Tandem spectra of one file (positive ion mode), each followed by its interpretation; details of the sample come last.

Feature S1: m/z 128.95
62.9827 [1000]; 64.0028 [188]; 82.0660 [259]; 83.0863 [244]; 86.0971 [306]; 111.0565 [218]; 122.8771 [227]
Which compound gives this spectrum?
Not annotated. Eluted at 14.6 min.

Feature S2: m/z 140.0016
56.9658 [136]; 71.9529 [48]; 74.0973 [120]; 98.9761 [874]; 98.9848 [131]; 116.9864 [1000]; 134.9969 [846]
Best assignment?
Reads as inorganic or metal-containing ion. Estimated probability 0.80. Eluted at 14.5 min.

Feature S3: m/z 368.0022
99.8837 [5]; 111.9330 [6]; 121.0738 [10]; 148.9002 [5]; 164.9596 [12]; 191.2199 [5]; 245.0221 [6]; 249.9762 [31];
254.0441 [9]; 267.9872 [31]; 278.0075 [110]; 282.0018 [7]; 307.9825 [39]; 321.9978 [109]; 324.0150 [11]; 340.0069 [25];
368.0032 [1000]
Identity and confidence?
Unassigned. Eluted at 14.5 min.

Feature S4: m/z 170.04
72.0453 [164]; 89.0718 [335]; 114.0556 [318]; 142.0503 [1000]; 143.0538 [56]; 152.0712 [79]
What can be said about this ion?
No annotation. Eluted at 14.6 min.

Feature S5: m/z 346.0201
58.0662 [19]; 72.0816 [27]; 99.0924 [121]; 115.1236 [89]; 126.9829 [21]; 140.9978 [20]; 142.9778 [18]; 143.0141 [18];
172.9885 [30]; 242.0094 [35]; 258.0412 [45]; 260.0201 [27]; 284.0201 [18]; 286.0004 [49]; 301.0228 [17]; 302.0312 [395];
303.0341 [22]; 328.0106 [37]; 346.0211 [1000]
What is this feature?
Low-mass fragments fit 115.1236 C6H15N2+, 99.0924 C5H11N2+, 72.0816 C4H10N+. Eluted at 14.5 min.

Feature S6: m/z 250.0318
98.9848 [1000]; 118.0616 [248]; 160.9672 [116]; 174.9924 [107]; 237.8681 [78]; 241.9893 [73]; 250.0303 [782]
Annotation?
Reads as inorganic or metal-containing ion. Estimated probability 0.80. Eluted at 14.5 min.

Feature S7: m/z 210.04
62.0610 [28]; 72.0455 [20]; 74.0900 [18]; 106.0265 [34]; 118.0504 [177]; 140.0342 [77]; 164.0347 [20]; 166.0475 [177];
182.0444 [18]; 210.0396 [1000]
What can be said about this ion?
Low-mass fragments fit 140.0342 C6H6NO3+. Eluted at 14.5 min.

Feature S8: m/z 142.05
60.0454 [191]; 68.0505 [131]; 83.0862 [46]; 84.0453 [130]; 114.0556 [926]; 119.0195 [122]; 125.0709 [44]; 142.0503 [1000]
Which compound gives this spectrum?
Low-mass fragments fit 114.0556 C5H8NO2+, 84.0453 C4H6NO+, 68.0505 C4H6N+. Eluted at 14.6 min.

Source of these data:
Source: Geodermatophilaceae_bacterium
Mass spectrometer: Q Exactive
Preparation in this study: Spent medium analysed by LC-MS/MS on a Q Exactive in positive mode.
Run details: method: Q Exactive, positive mode, LC-MS/MS; strain: URHB0062; material: spent medium; treatment: bacterial isolate incubation in plant exudates
Project: Avena isolates exudates uptake
